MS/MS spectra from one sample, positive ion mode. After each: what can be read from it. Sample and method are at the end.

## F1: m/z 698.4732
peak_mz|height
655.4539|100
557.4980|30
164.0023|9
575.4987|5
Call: Ion C36H70NNaO8P+, likely [M+Na]+ of C36H70NO8P; structure open. Likely class: Glycerophospholipids. A better scan would help confirm this. Elutes at 18.1 min.

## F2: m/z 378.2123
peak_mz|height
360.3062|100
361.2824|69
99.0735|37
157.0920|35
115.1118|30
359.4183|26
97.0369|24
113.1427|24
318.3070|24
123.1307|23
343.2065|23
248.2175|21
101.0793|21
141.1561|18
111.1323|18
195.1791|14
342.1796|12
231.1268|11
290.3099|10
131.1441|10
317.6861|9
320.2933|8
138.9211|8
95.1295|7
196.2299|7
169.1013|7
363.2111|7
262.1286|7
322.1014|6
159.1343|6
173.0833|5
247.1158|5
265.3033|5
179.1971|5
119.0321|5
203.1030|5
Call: By mass alone: 169.1013 C13H13+, 115.1118 C7H15O+. Elutes at 18.1 min.

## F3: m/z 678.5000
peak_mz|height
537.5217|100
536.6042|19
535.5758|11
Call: Tentative composition C44H69ClNO2+. A better scan would help confirm this. Elutes at 18.1 min.

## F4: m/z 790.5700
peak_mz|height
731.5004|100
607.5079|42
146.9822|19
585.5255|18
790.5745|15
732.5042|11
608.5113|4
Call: Ion C44H82NNaO7P+, likely [M+Na]+ of C44H82NO7P; structure open. Likely class: Glycerophospholipids. Elutes at 20.0 min.
Assigned peaks: m/z 146.9822 C2H5NaO4P+ | m/z 585.5255 C39H69O3+ | m/z 731.5004 C41H73NaO7P+ (loss of C3H9N) | m/z 790.5745 C44H82NNaO7P+ precursor

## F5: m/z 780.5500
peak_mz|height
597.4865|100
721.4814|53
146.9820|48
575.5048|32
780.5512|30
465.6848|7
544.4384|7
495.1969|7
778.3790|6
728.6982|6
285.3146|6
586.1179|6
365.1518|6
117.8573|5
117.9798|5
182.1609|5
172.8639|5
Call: Ion C42H80NNaO8P+, likely [M+Na]+ of C42H80NO8P; structure open. Likely class: Glycerophospholipids. Elutes at 18.9 min.
Assigned peaks: m/z 146.9820 C2H5NaO4P+ | m/z 285.3146 C19H41O+ | m/z 575.5048 C37H67O4+ | m/z 721.4814 C39H71NaO8P+ (loss of C3H9N) | m/z 780.5512 C42H80NNaO8P+ precursor

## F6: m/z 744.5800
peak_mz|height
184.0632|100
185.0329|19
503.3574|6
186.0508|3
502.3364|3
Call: Tentative composition C42H81NO7P+. The selected precursor is its M+2 isotope peak. Elutes at 20.0 min.

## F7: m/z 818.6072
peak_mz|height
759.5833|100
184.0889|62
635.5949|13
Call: Tentative composition C48H85NO7P+. A better scan would help confirm this. Much of the strong signal is not assigned to this ion. Elutes at 19.8 min.

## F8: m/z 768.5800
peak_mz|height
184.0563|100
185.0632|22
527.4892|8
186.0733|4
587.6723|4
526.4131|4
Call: Tentative composition C44H81NO7P+. The selected precursor is its M+2 isotope peak. Elutes at 19.8 min.

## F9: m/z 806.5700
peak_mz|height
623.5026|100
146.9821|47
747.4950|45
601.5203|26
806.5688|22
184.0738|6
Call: Tentative composition C44H82NNaO8P+. Likely class: Glycerophospholipids. A better scan would help confirm this. Elutes at 19.7 min.
Assigned peaks: m/z 146.9821 C2H5NaO4P+ | m/z 601.5203 C39H69O4+ | m/z 747.4950 C41H73NaO8P+ (loss of C3H9N) | m/z 806.5688 C44H82NNaO8P+ precursor

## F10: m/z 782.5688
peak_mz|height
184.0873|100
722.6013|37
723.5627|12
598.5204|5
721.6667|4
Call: Tentative composition C44H81NO8P+. A better scan would help confirm this. Elutes at 18.9 min.

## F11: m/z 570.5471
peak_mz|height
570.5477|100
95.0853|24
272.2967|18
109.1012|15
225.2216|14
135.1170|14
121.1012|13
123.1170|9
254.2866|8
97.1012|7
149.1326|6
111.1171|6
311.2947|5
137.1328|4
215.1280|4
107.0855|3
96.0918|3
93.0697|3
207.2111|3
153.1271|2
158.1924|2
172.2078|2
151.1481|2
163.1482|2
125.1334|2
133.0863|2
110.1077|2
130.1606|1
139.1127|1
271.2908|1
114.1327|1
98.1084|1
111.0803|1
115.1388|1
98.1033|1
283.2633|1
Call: Tentative composition C35H72NO4+. A better scan would help confirm this. Elutes at 19.9 min.
Assigned peaks: m/z 93.0697 C7H9+ | m/z 95.0853 C7H11+ | m/z 97.1012 C7H13+ | m/z 107.0855 C8H11+ | m/z 109.1012 C8H13+ | m/z 111.0803 C7H11O+ | m/z 111.1171 C8H15+ | m/z 121.1012 C9H13+ | m/z 123.1170 C9H15+ | m/z 125.1334 C9H17+ | m/z 135.1170 C10H15+ | m/z 137.1328 C10H17+ | m/z 139.1127 C9H15O+ | m/z 149.1326 C11H17+ | m/z 151.1481 C11H19+ | m/z 153.1271 C10H17O+ | m/z 163.1482 C12H19+ | m/z 207.2111 C15H27+ | m/z 215.1280 C11H19O4+ | m/z 225.2216 C15H29O+ | m/z 311.2947 C20H39O2+ | m/z 570.5477 C35H72NO4+ precursor

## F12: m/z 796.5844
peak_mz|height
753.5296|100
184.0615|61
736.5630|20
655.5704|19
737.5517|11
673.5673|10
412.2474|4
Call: Likely the lipid PE 40:4 (C45H82NO8P, [M+H]+). Elutes at 19.9 min.
Assigned peaks: m/z 184.0615 C8H10NO4+ | m/z 673.5673 C43H78O3P+ | m/z 736.5630 C43H79NO6P+ (loss of C2H4O2) | m/z 737.5517 C43H78O7P+ (loss of C2H5NO) | m/z 753.5296 C42H76NO8P+•

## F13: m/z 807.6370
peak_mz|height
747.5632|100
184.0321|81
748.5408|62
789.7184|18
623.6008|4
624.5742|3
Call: Tentative composition C47H88N2O6P+. A better scan would help confirm this. Elutes at 20.0 min.

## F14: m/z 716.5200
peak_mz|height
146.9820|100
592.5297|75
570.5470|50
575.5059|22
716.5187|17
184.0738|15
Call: The ion is C39H75NO8P+. Likely class: Glycerophospholipids. Elutes at 19.4 min.
Assigned peaks: m/z 184.0738 C5H15NO4P+ | m/z 570.5470 C35H72NO4+ | m/z 575.5059 C37H67O4+ | m/z 592.5297 C37H70NO4+ | m/z 716.5187 C39H75NO8P+ precursor

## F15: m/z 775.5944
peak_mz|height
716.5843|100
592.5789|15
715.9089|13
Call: Tentative composition C42H84N2O8P+. Elutes at 19.5 min.

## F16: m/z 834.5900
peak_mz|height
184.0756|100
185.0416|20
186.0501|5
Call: A weak lead: PC 40:7, C48H82NO8P, [M+H]+. The selected precursor is its M+2 isotope peak. Elutes at 18.4 min.

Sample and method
Sample origin: Homo sapiens
Instrument: LTQ Velos ETD
Study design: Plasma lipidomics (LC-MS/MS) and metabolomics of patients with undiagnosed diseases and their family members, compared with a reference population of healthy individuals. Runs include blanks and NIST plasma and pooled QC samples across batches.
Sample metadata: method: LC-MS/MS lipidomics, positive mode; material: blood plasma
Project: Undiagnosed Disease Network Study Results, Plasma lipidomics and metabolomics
